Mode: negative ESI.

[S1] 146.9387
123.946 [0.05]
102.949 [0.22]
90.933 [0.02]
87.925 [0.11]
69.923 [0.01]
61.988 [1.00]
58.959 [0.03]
Reads as inorganic or metal-containing ion. The spectrum may be mixed. RT 12.0 min. Energy setting: 30.

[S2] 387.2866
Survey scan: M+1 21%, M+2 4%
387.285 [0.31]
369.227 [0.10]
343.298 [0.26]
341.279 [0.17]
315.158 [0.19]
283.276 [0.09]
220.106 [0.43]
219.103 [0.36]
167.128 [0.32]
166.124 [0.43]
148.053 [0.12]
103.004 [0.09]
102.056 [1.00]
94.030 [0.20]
Best ion formula, uncertain: C20H39N2O5-. RT 12.0 min. Energy setting: 30.
Peak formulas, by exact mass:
- 94.030 C5H4NO-
- 102.056 C4H8NO2-
- 103.004 C3H3O4-
- 148.053 C9H8O2-•
- 166.124 C10H16NO-
- 283.276 C17H35N2O-
- 387.285 C20H39N2O5- precursor

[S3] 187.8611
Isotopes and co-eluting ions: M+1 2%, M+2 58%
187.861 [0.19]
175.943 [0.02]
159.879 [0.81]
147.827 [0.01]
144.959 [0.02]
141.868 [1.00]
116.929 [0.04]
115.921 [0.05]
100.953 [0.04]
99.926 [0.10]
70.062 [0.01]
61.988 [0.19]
Reads as inorganic or metal-containing ion. RT 12.0 min. Energy setting: 30.

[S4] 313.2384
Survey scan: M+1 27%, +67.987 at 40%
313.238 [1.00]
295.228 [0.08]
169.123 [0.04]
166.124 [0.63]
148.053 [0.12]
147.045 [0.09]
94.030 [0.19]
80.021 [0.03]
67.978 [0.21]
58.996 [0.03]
Ion formula C18H33O4-; adduct and structure open. A better scan would help confirm this. RT 12.0 min. Energy setting: 30.

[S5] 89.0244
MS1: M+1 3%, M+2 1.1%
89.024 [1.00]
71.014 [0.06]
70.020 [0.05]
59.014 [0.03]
Ion C3H5O3-, likely [M-H]- of C3H6O3; structure open. RT 12.0 min. Energy setting: 30.
Peak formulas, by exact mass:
- 59.014 C2H3O2- (loss of CH2O)
- 71.014 C3H3O2- (loss of H2O)
- 89.024 C3H5O3- precursor
Possible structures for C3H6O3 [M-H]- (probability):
- 2-(hydroxymethyl)oxiran-2-ol, OCC1(O)CO1: 30%
- Dihydroxyacetone, O=C(CO)CO: 11%
- none of these: 59%

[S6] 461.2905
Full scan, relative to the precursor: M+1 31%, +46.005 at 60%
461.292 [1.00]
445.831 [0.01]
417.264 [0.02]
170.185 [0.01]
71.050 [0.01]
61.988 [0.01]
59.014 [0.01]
Best ion formula, uncertain: C27H41O6-. RT 12.0 min. Energy setting: 30.
Peak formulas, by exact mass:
- 59.014 C2H3O2-
- 71.050 C4H7O-
- 417.264 C25H37O5- (loss of C2H4O)
- 461.292 C27H41O6- precursor

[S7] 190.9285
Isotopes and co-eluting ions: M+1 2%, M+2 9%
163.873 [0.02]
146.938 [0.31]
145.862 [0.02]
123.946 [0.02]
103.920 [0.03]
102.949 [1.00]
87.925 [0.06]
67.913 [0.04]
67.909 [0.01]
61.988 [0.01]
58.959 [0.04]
Reads as inorganic or metal-containing ion. RT 12.0 min. Energy setting: 30.

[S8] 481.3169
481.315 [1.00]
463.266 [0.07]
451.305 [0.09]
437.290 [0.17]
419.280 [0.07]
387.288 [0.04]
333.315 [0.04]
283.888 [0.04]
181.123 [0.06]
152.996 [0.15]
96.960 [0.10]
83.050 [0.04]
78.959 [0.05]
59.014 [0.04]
Best ion formula, uncertain: C27H45O7-. A better scan would help confirm this. The spectrum may be mixed. RT 12.0 min. Energy setting: 30.

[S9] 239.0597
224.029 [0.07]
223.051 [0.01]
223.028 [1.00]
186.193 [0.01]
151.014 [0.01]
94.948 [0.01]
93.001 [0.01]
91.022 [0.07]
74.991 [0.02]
Ranked ion formulas (unconfirmed): C8H15O6S- (67% of fragment height). The first would be C8H16O6S as [M-H]-. Assuming C8H15O6S-: main product ions: 223.028 C7H11O6S-, 91.022 C3H7OS-. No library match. RT 12.0 min. Energy setting: 30.

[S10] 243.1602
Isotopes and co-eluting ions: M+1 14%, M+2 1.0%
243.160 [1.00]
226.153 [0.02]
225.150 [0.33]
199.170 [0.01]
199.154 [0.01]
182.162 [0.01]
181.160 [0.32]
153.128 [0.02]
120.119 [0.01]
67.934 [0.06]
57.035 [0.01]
[M-H]- of C13H24O4; probably Brassylic acid, O=C(O)CCCCCCCCCCCC(=O)O or a near isomer. RT 12.1 min. Energy setting: 30.
Peak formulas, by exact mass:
- 153.128 C10H17O- (loss of C3H6O3)
- 181.160 C12H21O- (loss of CH2O3)
- 225.150 C13H21O3- (loss of H2O)
- 243.160 C13H23O4- precursor
Possible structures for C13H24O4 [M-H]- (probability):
- Brassylic acid, O=C(O)CCCCCCCCCCCC(=O)O: 85%
- none of these: 15%

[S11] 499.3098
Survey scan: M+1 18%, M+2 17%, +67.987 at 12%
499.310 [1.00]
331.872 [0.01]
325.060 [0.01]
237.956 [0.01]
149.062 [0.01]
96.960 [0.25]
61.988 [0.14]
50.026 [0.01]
Ion formula C27H47O6S-; adduct and structure open. Class: Steroids and steroid derivatives. A better scan would help confirm this. RT 12.1 min. Energy setting: 30.
Peak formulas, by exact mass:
- 96.960 HO4S-
- 499.310 C27H47O6S- precursor

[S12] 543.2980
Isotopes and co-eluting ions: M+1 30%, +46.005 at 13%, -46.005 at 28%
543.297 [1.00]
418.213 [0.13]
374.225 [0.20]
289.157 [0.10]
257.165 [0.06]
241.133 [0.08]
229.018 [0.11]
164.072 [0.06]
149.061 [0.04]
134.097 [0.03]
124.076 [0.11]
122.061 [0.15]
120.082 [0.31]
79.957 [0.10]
Best ion formula, uncertain: C28H47O8S-. This ion alone may not settle the call. RT 12.1 min. Energy setting: 30.

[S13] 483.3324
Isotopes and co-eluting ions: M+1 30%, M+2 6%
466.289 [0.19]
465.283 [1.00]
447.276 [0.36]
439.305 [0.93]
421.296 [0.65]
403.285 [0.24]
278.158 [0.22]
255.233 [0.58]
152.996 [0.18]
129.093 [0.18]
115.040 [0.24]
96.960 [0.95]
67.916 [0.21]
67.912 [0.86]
Formula: undetermined. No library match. RT 12.1 min. Energy setting: 30.

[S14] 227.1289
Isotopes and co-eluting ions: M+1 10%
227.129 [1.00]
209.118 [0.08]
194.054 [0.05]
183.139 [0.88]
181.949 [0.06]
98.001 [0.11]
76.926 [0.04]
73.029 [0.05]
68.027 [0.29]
A weak lead: FA 12:2;O2, C12H20O4, [M-H]-. RT 12.1 min. Energy setting: 30.
Peak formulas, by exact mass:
- 73.029 C3H5O2-
- 98.001 C4H2O3-•
- 183.139 C11H19O2- (loss of CO2)
- 209.118 C12H17O3- (loss of H2O)
- 227.129 C12H19O4- precursor

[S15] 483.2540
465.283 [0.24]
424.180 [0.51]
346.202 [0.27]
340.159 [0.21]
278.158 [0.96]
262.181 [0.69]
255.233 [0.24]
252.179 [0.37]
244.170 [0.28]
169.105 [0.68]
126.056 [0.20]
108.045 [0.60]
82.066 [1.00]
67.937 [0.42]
Precursor loses C3H9N to 424.180. Ranked ion formulas (unconfirmed): C24H39N2O6S- (84% of fragment height). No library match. The spectrum may be mixed. RT 12.1 min. Energy setting: 30.

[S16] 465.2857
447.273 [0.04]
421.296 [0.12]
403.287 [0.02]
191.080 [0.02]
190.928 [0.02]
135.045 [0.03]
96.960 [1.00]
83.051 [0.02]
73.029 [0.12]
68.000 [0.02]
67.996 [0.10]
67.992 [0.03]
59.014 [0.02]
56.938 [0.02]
Best ion formula, uncertain: C26H41O7-. This ion alone may not settle the call. The spectrum may be mixed. RT 12.2 min. Energy setting: 30.

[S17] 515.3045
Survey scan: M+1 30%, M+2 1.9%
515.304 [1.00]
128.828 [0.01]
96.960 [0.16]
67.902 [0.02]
Ion C27H47O7S-, likely [M-H]- of C27H48O7S; structure open. A better scan would help confirm this. RT 12.2 min. Energy setting: 30.
Peak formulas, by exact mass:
- 96.960 HO4S-
- 515.304 C27H47O7S- precursor
Possible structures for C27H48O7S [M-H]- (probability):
- CC(CO)CCCC(C)C1CCC2C3C(O)CC4C(O)C(OS(=O)(=O)O)CCC4(C)C3CCC12C: 12%
- CC(CCCC(C)C1CCC2C3C(O)CC4C(O)C(O)CCC4(C)C3CCC12C)COS(=O)(=O)O: 9%
- CC(C)C(CCC(C)C1CC(O)C2C3CC(O)C4CC(O)CCC4(C)C3CCC12C)OS(=O)(=O)O: 5%
- CC(CCCC(C)C1CCC2C1(C)CCC1C3(C)CCC(O)CC3CC(O)C12O)COS(=O)(=O)O: 4%
- none of these: 70%

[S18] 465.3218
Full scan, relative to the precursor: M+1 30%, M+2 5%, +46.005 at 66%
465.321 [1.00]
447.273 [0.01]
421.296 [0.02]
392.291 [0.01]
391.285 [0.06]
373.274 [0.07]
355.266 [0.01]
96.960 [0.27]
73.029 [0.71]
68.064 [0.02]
Best ion formula, uncertain: C27H45O6-. RT 12.2 min. Energy setting: 30.
Peak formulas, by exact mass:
- 73.029 C3H5O2-
- 373.274 C24H37O3- (loss of C3H8O3)
- 391.285 C24H39O4- (loss of C3H6O2)
- 465.321 C27H45O6- precursor
Possible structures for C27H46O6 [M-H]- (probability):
- CC(CCC(O)C(C)C(=O)O)C1CCC2C3C(O)CC4CC(O)CCC4(C)C3CC(O)C12C: 7%
- CC(CCC(O)C(C)C(=O)O)C1CCC2C3CC(O)C4CC(O)CCC4(C)C3CC(O)C12C: 7%
- CC(CCC(O)C(C)C(=O)O)C1C(O)CC2C3C(O)CC4CC(O)CCC4(C)C3CCC21C: 4%
- none of these: 82%

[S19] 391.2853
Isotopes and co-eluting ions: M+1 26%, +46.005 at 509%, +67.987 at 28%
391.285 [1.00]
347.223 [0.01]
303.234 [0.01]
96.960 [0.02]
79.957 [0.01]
Best ion formula, uncertain: C24H39O4-. RT 12.2 min. Energy setting: 30.

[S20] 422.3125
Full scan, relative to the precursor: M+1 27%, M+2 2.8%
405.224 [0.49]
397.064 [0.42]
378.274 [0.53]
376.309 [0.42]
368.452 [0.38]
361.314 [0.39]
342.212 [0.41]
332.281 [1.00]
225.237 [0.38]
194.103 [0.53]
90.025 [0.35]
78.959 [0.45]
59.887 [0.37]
Best ion formula, uncertain: C21H44NO7-. A better scan would help confirm this. RT 12.2 min. Energy setting: 30.

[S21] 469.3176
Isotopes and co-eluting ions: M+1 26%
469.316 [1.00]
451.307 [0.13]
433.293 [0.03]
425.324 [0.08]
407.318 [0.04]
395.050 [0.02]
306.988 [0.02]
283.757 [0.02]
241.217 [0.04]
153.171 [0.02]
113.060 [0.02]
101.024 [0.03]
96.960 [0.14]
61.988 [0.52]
Best ion formula, uncertain: C26H45O7-. A better scan would help confirm this. RT 12.2 min. Energy setting: 30.

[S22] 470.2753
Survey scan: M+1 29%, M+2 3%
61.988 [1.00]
Best ion formula, uncertain: C24H40NO8-. A better scan would help confirm this. RT 12.2 min. Energy setting: 30.

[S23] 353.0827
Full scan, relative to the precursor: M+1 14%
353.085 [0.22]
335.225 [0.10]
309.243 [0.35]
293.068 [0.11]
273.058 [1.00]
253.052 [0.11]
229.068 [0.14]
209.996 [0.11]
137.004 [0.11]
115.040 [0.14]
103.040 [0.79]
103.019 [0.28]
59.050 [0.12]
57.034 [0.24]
Formula: undetermined. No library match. RT 12.2 min. Energy setting: 30.

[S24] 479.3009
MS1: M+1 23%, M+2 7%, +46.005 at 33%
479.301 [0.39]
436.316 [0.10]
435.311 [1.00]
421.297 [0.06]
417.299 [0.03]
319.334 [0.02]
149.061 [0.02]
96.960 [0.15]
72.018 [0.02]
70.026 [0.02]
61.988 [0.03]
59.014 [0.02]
Best ion formula, uncertain: C27H43O7-. RT 12.2 min. Energy setting: 30.
Peak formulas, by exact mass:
- 421.297 C25H41O5- (loss of C2H2O2)
- 435.311 C26H43O5- (loss of CO2)
- 479.301 C27H43O7- precursor

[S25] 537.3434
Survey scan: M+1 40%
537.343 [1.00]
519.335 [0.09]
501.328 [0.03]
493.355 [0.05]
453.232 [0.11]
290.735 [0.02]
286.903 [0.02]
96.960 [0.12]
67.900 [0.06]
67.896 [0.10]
Best ion formula, uncertain: C30H49O8-. RT 12.3 min. Energy setting: 30.

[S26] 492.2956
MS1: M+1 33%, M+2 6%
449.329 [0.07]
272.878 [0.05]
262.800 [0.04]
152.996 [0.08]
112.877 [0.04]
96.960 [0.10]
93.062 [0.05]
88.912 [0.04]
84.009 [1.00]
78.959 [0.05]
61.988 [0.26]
Best ion formula, uncertain: C27H42NO7-. This ion alone may not settle the call. RT 12.3 min. Energy setting: 30.
Peak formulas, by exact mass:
- 84.009 C3H2NO2-

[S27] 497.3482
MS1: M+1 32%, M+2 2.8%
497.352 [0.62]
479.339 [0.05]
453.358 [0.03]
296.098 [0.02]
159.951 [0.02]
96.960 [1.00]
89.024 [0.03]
Best ion formula, uncertain: C28H49O7-. A better scan would help confirm this. RT 12.3 min. Energy setting: 30.

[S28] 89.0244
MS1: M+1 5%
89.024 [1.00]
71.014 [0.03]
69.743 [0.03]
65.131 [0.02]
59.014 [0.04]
[M-H]- of C3H6O3; a weak lead is Glyceraldehyde, O=CC(O)CO or something close to it. RT 12.3 min. Energy setting: 30.
Peak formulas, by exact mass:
- 59.014 C2H3O2- (loss of CH2O)
- 71.014 C3H3O2- (loss of H2O)
- 89.024 C3H5O3- precursor
Possible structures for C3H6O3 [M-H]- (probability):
- Lactic acid, CC(O)C(=O)O: 30%
- Glyceraldehyde, O=CC(O)CO: 23%
- none of these: 47%

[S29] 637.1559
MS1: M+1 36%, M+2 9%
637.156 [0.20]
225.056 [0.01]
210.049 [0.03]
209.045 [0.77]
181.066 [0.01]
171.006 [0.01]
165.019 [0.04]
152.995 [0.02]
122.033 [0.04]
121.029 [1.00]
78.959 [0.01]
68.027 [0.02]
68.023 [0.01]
[M-H]- of C32H30O14; best candidate, uncertain: O=C(OCCO)c1ccc(C(=O)OCCOC(=O)c2ccc(C(=O)OCCOC(=O)c3ccc(C(=O)OCCO)cc3)cc2)cc1. RT 12.3 min. Energy setting: 30.
Peak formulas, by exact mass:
- 121.029 C7H5O2-
- 209.045 C10H9O5-
- 637.156 C32H29O14- precursor
Possible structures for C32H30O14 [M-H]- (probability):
- O=C(OCCO)c1ccc(C(=O)OCCOC(=O)c2ccc(C(=O)OCCOC(=O)c3ccc(C(=O)OCCO)cc3)cc2)cc1: 68%
- O=C(OCCO)c1cccc(C(=O)OCCOC(=O)c2ccc(C(=O)OCCOC(=O)c3cccc(C(=O)OCCO)c3)cc2)c1: 5%
- none of these: 27%

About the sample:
Instrument: Thermo Scientific Q Exactive Plus
